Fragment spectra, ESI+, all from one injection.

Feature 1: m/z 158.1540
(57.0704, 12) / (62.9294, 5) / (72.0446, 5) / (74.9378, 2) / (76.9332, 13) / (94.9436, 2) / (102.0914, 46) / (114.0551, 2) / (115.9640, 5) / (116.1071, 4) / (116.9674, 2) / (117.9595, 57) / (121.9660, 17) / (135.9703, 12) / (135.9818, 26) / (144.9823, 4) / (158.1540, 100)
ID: C9H20NO+; most likely C9H19NO as [M+H]+. No structure assigned. Elutes at 549 s.

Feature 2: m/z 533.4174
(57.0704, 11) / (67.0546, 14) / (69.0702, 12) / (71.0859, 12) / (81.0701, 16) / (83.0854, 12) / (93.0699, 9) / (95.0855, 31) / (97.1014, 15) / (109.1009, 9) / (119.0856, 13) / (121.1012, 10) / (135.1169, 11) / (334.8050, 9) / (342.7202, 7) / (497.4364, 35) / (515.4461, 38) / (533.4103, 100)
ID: By mass alone: 135.1169 C10H15+, 121.1012 C9H13+, 119.0856 C9H11+, 109.1009 C8H13+, 97.1014 C7H13+, 95.0855 C7H11+, 93.0699 C7H9+, 83.0854 C6H11+, 81.0701 C6H9+, 71.0859 C5H11+, 69.0702 C5H9+, 67.0546 C5H7+, 57.0704 C4H9+. Formula: undetermined. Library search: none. Elutes at 553 s.

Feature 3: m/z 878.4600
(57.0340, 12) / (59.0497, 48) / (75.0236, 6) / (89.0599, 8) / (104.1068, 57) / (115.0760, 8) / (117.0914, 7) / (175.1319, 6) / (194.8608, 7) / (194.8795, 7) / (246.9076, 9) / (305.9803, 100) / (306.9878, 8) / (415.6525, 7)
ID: By mass alone: 117.0914 C6H13O2+, 115.0760 C6H11O2+, 104.1068 C5H14NO+, 89.0599 C4H9O2+, 59.0497 C3H7O+, 57.0340 C3H5O+. Formula: undetermined. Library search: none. Elutes at 556 s.

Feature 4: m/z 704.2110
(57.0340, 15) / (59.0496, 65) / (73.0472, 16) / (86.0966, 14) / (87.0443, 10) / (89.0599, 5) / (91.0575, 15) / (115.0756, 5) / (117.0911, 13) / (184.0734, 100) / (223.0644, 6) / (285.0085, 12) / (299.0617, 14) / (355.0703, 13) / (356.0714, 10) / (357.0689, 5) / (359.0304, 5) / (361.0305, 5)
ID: By mass alone: 117.0911 C6H13O2+, 115.0756 C6H11O2+, 89.0599 C4H9O2+, 87.0443 C4H7O2+, 86.0966 C5H12N+, 59.0496 C3H7O+, 57.0340 C3H5O+. Formula: undetermined. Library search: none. Elutes at 559 s.

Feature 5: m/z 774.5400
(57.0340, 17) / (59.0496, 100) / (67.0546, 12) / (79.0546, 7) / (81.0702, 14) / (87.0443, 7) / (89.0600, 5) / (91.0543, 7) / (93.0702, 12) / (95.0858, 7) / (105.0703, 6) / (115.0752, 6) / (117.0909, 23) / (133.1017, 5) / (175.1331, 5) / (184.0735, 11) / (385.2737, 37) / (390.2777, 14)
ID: By mass alone: 117.0909 C6H13O2+, 115.0752 C6H11O2+, 105.0703 C8H9+, 95.0858 C7H11+, 93.0702 C7H9+, 91.0543 C7H7+, 89.0600 C4H9O2+, 87.0443 C4H7O2+, 81.0702 C6H9+, 79.0546 C6H7+, 67.0546 C5H7+, 59.0496 C3H7O+, 57.0340 C3H5O+. Formula: undetermined. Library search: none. Elutes at 561 s.

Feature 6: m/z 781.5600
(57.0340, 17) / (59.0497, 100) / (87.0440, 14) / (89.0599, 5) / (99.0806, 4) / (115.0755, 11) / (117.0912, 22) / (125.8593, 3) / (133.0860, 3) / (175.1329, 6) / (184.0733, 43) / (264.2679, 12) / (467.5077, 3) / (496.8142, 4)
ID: By mass alone: 117.0912 C6H13O2+, 115.0755 C6H11O2+, 89.0599 C4H9O2+, 87.0440 C4H7O2+, 59.0497 C3H7O+, 57.0340 C3H5O+. Formula: undetermined. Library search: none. Elutes at 575 s.

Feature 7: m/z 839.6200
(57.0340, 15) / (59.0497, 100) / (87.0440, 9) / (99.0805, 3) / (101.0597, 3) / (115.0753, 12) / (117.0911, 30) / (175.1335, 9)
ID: By mass alone: 117.0911 C6H13O2+, 115.0753 C6H11O2+, 87.0440 C4H7O2+, 59.0497 C3H7O+, 57.0340 C3H5O+. Formula: undetermined. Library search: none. Elutes at 581 s.

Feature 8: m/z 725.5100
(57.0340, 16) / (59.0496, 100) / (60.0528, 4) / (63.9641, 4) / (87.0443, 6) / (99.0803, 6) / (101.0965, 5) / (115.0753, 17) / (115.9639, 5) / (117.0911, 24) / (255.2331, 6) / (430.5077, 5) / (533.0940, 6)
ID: Candidate ion formulas, none certain: C41H74O8P+ (70% of fragment height); C43H69N2O7+ (70% of fragment height). The first would be C41H73O8P as [M+H]+. Under C41H74O8P+: main product ions: 117.0911 C6H13O2+, 115.0753 C6H11O2+, 101.0965 C6H13O+, 99.0803 C6H11O+, 87.0443 C4H7O2+, 59.0496 C3H7O+, 57.0340 C3H5O+. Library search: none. Elutes at 585 s.

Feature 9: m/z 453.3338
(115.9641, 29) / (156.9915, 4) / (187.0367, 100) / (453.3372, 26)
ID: Best ion formula, uncertain: C28H46NaO3+. This ion alone may not settle the call. (p = 0.72). Elutes at 585 s.
Assigned peaks: 187.0367 C9H8NaO3+ | 453.3372 C28H46NaO3+ (precursor)

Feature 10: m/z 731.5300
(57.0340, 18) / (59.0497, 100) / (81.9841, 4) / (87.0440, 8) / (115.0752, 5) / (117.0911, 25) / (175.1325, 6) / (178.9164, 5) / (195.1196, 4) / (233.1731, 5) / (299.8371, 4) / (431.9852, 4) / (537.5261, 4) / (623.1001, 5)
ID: Candidate ion formulas, none certain: C40H75O11+ (66% of fragment height). The first would be C40H74O11 as [M+H]+. Under C40H75O11+: main product ions: 537.5261 C35H69O3+, 175.1325 C9H19O3+, 117.0911 C6H13O2+, 115.0752 C6H11O2+, 87.0440 C4H7O2+, 59.0497 C3H7O+, 57.0340 C3H5O+. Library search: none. Elutes at 588 s.

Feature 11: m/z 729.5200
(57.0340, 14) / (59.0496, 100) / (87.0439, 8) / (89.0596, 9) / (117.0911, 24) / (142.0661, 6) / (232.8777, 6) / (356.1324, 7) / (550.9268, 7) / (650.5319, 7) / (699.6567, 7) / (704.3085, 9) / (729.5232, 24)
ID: By mass alone: 117.0911 C6H13O2+, 89.0596 C4H9O2+, 87.0439 C4H7O2+, 59.0496 C3H7O+, 57.0340 C3H5O+. Formula: undetermined. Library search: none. Elutes at 589 s.

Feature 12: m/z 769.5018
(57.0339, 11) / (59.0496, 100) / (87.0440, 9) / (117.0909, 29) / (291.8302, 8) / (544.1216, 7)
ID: By mass alone: 117.0909 C6H13O2+, 87.0440 C4H7O2+, 59.0496 C3H7O+, 57.0339 C3H5O+. Formula: undetermined. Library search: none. Elutes at 611 s.

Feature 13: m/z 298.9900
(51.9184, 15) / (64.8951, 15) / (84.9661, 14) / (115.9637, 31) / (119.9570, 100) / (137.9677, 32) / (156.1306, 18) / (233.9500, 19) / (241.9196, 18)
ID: Reads as inorganic or metal-containing ion. (p = 0.65). Elutes at 667 s.

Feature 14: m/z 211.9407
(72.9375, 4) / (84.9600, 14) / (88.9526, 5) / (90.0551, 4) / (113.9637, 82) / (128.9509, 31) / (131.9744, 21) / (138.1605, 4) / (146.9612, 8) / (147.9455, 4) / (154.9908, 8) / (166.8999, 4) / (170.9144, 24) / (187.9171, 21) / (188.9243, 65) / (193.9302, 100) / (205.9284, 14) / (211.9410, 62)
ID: Reads as inorganic or metal-containing ion. (p = 0.80). Elutes at 750 s.

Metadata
Sample origin: Mus musculus
Acquired on: Q Exactive
Preparation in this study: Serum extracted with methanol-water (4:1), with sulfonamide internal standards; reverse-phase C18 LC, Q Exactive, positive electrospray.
Run details: method: C18 reverse phase, positive mode, Q Exactive; health: healthy; material: serum; extract: methanol-water (4:1); treatment: control (no sleep deprivation); strain: C57BL/6N
Dataset: ONR Primary - plasma
Accession: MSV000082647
